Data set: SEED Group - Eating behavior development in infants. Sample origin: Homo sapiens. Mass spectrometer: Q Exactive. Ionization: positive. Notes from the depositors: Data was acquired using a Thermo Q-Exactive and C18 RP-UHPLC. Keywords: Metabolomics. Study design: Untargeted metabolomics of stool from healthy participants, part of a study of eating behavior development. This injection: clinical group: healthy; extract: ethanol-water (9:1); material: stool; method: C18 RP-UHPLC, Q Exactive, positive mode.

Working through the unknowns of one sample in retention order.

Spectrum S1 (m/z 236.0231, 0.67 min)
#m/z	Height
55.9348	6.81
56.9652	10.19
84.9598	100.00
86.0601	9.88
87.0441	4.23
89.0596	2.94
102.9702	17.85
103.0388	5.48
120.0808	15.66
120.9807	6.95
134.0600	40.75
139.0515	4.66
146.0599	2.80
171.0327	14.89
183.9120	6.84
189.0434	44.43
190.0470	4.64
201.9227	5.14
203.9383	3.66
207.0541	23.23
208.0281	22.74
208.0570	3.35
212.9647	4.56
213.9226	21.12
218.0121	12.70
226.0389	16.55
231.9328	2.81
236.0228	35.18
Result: Precursor loses H2O to 218.0121, CO to 208.0281. Fragments with one fitting formula: 103.0388 C4H7O3+, 86.0601 C4H8NO+. No formula scored well. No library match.

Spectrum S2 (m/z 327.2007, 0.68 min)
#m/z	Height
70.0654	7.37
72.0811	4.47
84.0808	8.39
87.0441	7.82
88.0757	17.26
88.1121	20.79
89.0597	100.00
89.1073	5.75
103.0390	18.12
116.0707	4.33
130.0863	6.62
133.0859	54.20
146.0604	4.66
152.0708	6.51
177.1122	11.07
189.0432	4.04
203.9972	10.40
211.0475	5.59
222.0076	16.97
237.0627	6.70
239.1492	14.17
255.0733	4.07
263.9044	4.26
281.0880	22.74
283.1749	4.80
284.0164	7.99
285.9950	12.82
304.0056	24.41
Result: Likely heptaethylene glycol, OCCOCCOCCOCCOCCOCCOCCO (C14H30O8, [M+H]+).
Structure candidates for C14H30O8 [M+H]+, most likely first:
  0.88 heptaethylene glycol, OCCOCCOCCOCCOCCOCCOCCO
  0.12 other
Assigned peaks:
  87.0441 C4H7O2+
  89.0597 C4H9O2+
  103.0390 C4H7O3+
  177.1122 C8H17O4+
  239.1492 C10H23O6+ (loss of C4H8O2)
  283.1749 C12H27O7+ (loss of C2H4O)

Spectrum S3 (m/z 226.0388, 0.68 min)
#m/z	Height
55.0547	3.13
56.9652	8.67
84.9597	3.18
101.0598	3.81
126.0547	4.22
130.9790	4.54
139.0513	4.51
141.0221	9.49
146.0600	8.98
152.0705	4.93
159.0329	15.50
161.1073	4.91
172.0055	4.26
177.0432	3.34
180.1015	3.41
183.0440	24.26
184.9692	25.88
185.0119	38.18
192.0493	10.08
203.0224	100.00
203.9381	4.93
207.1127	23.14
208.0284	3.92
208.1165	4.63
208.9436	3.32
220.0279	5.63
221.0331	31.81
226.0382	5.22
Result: Reads as metal adduct ion.

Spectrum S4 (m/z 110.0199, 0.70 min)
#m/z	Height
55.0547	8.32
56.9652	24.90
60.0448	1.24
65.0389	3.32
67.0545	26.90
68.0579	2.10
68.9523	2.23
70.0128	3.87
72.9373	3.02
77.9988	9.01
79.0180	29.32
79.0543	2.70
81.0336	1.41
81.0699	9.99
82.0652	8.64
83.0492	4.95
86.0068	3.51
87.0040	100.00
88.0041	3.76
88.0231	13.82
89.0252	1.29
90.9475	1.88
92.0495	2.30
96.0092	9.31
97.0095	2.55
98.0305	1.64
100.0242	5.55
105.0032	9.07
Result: Probably not a sample metabolite as such: magnesium adduct ion, MgC2H4N3O+. This scan alone may not settle the call.

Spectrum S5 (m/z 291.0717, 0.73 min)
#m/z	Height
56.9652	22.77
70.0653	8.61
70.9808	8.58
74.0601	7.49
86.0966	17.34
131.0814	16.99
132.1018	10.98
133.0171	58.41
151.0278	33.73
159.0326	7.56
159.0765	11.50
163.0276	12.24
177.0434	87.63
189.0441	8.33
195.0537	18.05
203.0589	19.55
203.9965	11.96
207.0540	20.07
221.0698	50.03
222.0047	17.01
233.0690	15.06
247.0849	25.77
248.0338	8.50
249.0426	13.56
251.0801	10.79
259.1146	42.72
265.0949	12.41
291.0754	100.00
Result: Probably not a sample metabolite as such: calcium adduct ion, CaC8H20O7Na+.

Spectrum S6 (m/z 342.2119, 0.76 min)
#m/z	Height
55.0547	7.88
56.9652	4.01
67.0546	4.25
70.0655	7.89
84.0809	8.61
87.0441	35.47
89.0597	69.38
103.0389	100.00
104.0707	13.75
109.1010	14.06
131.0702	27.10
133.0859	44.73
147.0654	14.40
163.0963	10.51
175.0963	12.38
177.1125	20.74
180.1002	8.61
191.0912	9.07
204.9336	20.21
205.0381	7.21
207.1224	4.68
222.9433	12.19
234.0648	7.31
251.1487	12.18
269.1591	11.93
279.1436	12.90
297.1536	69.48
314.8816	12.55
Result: Tentatively CCOC(=O)COCCOCCOCCOCCOCCO or a related isomer (C14H28O8, [M+NH4]+).
Structure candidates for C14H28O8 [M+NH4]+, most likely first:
  0.42 CCOC(=O)COCCOCCOCCOCCOCCO
  0.58 other
Assigned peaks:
  55.0547 C4H7+
  67.0546 C5H7+
  87.0441 C4H7O2+
  89.0597 C4H9O2+
  103.0389 C4H7O3+
  109.1010 C8H13+
  131.0702 C6H11O3+
  147.0654 C6H11O4+
  163.0963 C7H15O4+
  175.0963 C8H15O4+
  177.1125 C8H17O4+
  207.1224 C9H19O5+
  251.1487 C11H23O6+ (loss of C3H9NO2)
  269.1591 C11H25O7+ (loss of C3H7NO)
  279.1436 C12H23O7+ (loss of C2H9NO)
  297.1536 C12H25O8+ (loss of C2H7N)

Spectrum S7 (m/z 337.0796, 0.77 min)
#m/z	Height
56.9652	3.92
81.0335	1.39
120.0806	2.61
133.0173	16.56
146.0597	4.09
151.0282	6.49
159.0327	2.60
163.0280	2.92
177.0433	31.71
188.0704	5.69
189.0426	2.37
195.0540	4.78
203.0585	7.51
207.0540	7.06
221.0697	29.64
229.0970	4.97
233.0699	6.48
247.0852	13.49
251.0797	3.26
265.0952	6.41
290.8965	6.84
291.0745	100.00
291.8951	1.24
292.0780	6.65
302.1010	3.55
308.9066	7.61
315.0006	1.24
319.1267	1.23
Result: Reads as metal adduct ion.

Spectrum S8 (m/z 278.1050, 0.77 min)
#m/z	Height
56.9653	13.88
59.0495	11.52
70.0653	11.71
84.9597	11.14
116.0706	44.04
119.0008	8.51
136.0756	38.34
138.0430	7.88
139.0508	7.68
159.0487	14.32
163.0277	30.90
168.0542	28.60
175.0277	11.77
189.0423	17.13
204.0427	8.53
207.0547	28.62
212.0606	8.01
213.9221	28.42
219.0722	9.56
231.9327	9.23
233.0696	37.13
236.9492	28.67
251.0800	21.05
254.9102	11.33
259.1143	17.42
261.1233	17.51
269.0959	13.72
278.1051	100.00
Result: Fragments with one fitting formula: 116.0706 C5H10NO2+, 70.0653 C4H8N+, 59.0495 C3H7O+. No formula scored well. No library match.

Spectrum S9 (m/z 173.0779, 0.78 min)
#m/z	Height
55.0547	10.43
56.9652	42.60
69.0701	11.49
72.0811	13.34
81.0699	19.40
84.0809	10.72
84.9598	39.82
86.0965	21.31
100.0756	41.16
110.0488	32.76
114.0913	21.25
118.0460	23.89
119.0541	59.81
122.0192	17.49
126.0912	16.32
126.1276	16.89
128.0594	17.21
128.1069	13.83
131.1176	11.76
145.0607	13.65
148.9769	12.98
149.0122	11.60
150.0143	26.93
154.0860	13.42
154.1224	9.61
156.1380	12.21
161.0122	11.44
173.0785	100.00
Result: Fragments with one fitting formula: 145.0607 C5H9N2O3+. No formula scored well. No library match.

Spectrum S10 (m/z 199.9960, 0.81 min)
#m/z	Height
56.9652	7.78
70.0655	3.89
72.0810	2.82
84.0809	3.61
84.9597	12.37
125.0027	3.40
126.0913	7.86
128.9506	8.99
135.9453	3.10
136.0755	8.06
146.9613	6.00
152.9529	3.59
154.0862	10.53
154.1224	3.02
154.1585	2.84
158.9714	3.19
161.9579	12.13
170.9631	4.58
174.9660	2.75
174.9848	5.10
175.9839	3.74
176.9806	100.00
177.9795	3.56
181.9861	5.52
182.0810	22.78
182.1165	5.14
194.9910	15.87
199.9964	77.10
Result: Reads as inorganic or metal-containing ion.

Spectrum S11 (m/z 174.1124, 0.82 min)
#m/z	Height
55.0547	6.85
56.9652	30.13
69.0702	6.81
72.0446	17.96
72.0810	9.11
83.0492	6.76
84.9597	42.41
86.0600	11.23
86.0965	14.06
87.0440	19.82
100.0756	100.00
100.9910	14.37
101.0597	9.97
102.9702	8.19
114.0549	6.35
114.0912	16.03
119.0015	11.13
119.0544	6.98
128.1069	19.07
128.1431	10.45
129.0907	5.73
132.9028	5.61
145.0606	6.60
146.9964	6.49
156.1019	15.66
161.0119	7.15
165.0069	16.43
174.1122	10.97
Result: C8H16NO3+; most likely C8H15NO3 as [M+H]+. No structure assigned.
Assigned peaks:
  55.0547 C4H7+
  69.0702 C5H9+
  72.0446 C3H6NO+
  72.0810 C4H10N+
  83.0492 C5H7O+ (loss of C3H9NO2)
  86.0600 C4H8NO+ (loss of C4H8O2)
  86.0965 C5H12N+ (loss of C3H4O3)
  87.0440 C4H7O2+ (loss of C4H9NO)
  100.0756 C5H10NO+ (loss of C3H6O2)
  101.0597 C5H9O2+ (loss of C3H7NO)
  114.0549 C5H8NO2+ (loss of C3H8O)
  114.0912 C6H12NO+ (loss of C2H4O2)
  128.1069 C7H14NO+ (loss of CH2O2)
  129.0907 C7H13O2+ (loss of CH3NO)
  156.1019 C8H14NO2+ (loss of H2O)
  174.1122 C8H16NO3+ (precursor)

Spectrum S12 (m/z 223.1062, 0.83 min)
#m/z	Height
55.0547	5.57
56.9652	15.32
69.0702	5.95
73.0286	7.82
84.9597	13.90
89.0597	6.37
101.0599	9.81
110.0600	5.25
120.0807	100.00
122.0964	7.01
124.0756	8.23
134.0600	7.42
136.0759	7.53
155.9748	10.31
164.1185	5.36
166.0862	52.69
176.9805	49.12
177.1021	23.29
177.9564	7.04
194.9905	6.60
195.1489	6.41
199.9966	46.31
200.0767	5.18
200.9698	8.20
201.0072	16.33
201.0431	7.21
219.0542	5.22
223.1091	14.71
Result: Tentatively Glycyl-phenylalanine, NCC(=O)NC(Cc1ccccc1)C(=O)O or a related isomer (C11H14N2O3, [M+H]+).
Structure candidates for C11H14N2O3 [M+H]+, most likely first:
  0.55 Glycyl-phenylalanine, NCC(=O)NC(Cc1ccccc1)C(=O)O
  0.45 other
Assigned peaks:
  55.0547 C4H7+
  69.0702 C5H9+
  73.0286 C3H5O2+
  101.0599 C5H9O2+
  110.0600 C6H8NO+
  120.0807 C8H10N+
  122.0964 C8H12N+
  124.0756 C7H10NO+ (loss of C4H5NO2)
  134.0600 C8H8NO+ (loss of C3H7NO2)
  136.0759 C8H10NO+ (loss of C3H5NO2)
  166.0862 C9H12NO2+ (loss of C2H3NO)
  177.1021 C10H13N2O+ (loss of CH2O2)
  223.1091 C11H15N2O3+ (precursor)

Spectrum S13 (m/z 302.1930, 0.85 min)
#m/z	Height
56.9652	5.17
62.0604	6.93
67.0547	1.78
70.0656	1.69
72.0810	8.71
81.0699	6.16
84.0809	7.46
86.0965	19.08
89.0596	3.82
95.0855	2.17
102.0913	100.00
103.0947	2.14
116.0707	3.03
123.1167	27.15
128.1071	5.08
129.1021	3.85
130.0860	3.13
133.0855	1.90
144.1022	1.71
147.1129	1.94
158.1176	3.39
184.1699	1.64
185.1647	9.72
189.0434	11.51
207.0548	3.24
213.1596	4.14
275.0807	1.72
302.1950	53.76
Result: Ion formula probably C15H28NO5+.
Structure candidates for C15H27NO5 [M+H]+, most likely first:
  0.18 CC1(C)CC(OC(=O)CCC(=O)O)CC(C)(C)N1CCO
  0.05 CCON1C(C)(C)CC(OC(=O)CCC(=O)O)CC1(C)C
  0.77 other
Assigned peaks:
  62.0604 C2H8NO+
  72.0810 C4H10N+
  81.0699 C6H9+
  84.0809 C5H10N+
  86.0965 C5H12N+
  102.0913 C5H12NO+
  123.1167 C9H15+
  128.1071 C7H14NO+
  302.1950 C15H28NO5+ (precursor)

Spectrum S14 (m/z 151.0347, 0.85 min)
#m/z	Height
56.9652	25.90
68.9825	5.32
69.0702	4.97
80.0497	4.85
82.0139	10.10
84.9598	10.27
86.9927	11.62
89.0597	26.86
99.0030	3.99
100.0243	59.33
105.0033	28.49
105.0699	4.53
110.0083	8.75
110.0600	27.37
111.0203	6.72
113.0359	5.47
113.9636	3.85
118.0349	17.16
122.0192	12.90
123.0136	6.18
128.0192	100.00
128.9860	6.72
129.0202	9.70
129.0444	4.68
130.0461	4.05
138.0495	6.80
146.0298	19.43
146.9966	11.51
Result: Probably not a sample metabolite as such: magnesium adduct ion, MgC5H7N2O2+.

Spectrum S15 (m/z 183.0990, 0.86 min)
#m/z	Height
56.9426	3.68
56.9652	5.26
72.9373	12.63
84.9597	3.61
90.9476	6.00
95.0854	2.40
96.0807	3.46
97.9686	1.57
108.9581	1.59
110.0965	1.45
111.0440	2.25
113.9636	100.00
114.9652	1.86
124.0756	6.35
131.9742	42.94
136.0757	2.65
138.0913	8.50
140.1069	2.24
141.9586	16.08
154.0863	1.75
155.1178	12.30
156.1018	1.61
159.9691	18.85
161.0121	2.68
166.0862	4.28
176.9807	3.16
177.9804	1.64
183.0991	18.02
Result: Reads as inorganic or metal-containing ion.
